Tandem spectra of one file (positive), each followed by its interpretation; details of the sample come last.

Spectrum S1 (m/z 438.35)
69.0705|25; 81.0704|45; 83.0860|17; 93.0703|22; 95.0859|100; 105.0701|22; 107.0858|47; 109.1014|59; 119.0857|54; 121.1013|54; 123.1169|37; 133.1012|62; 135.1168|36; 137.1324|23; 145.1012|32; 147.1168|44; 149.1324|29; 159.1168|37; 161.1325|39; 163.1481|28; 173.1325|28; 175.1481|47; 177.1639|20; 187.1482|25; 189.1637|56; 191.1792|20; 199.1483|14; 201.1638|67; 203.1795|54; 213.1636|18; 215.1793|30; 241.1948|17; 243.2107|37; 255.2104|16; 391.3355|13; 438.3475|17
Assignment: Small ions: 173.1325 C13H17+, 163.1481 C12H19+, 161.1325 C12H17+, 159.1168 C12H15+, 149.1324 C11H17+, 147.1168 C11H15+, 145.1012 C11H13+, 137.1324 C10H17+, 119.0857 C9H11+, 109.1014 C8H13+, 107.0858 C8H11+, 105.0701 C8H9+, 95.0859 C7H11+, 93.0703 C7H9+, 83.0860 C6H11+, 81.0704 C6H9+, 69.0705 C5H9+. No formula scored well. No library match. RT 7.6 min.

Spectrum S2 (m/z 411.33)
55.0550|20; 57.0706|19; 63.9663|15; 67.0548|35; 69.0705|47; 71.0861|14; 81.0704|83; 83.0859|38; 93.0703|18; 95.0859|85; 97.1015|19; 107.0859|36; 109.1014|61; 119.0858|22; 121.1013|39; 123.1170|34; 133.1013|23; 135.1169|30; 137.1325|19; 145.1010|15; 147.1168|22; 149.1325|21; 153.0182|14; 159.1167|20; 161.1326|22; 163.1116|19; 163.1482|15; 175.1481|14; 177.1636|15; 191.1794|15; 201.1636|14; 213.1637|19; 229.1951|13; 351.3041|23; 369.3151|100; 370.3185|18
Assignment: Small ions: 163.1482 C12H19+, 161.1326 C12H17+, 159.1167 C12H15+, 149.1325 C11H17+, 147.1168 C11H15+, 145.1010 C11H13+, 137.1325 C10H17+, 119.0858 C9H11+, 109.1014 C8H13+, 107.0859 C8H11+, 97.1015 C7H13+, 95.0859 C7H11+, 93.0703 C7H9+, 83.0859 C6H11+, 81.0704 C6H9+, 71.0861 C5H11+, 69.0705 C5H9+, 67.0548 C5H7+, 57.0706 C4H9+, 55.0550 C4H7+. No formula scored well. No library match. RT 7.6 min.

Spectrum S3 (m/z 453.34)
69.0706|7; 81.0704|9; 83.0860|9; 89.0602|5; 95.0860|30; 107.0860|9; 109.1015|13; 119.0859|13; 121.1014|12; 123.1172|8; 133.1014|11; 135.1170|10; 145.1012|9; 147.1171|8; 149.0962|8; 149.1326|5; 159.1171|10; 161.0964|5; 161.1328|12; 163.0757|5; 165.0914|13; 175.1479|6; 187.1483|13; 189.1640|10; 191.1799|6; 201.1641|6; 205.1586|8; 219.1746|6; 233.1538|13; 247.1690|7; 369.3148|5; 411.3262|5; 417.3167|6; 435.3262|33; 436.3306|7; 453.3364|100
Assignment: Small ions: 161.1328 C12H17+, 159.1171 C12H15+, 149.1326 C11H17+, 149.0962 C10H13O+, 147.1171 C11H15+, 145.1012 C11H13+, 119.0859 C9H11+, 109.1015 C8H13+, 107.0860 C8H11+, 95.0860 C7H11+, 89.0602 C4H9O2+, 83.0860 C6H11+, 81.0704 C6H9+, 69.0706 C5H9+. No formula scored well. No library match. RT 7.6 min.

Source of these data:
Species: Euphorbiaceae
MS platform: Q-Exactive Plus
Preparation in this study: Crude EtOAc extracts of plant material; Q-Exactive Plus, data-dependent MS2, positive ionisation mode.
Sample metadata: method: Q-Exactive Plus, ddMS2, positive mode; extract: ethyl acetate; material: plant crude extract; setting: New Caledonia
Dataset: New Caledonian Euphorbiaceae part1
MassIVE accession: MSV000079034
